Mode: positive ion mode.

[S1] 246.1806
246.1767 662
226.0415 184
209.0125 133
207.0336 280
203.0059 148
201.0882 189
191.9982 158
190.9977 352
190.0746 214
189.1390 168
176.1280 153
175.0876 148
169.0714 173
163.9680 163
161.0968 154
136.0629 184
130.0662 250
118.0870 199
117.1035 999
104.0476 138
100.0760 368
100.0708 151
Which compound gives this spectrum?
Small ions: 118.0870 C5H12NO2+, 100.0760 C5H10NO+. No confident formula. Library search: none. It comes off at 1479 s. CE 15.

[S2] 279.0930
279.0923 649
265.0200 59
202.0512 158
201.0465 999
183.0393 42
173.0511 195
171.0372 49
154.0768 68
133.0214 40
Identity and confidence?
[M+H]+ of C18H15OP; best candidate, uncertain: Triphenylphosphine oxide, O=P(c1ccccc1)(c1ccccc1)c1ccccc1. Class: Benzene and substituted derivatives. A better scan would help confirm this. (p = 0.58). It comes off at 1473 s. CE 15.
Fragment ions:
201.0465 C12H10OP+ (loss of C6H6)
279.0923 C18H16OP+ (precursor)
Structure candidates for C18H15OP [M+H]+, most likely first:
Triphenylphosphine oxide, O=P(c1ccccc1)(c1ccccc1)c1ccccc1: 0.58
other: 0.42

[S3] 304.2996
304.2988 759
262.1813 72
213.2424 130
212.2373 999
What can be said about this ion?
Tentatively Benzododecinium, CCCCCCCCCCCC[N+](C)(C)Cc1ccccc1 or a related isomer (C21H38N, [M]+). Class: Benzene and substituted derivatives. (p = 0.60). It comes off at 1476 s. CE 15.
Fragment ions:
212.2373 C14H30N+ (loss of C7H8)
304.2988 C21H38N+ (precursor)
Structure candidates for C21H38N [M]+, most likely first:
Benzododecinium, CCCCCCCCCCCC[N+](C)(C)Cc1ccccc1: 0.36
other: 0.64

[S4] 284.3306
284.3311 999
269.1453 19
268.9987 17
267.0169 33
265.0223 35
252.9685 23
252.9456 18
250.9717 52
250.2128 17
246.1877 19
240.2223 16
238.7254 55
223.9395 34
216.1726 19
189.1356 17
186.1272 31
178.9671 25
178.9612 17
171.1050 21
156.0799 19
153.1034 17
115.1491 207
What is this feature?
Best ion formula, uncertain: C19H42N+. It comes off at 1474 s. CE 15.

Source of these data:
Acquired on: Waters SYNAPT G2-S
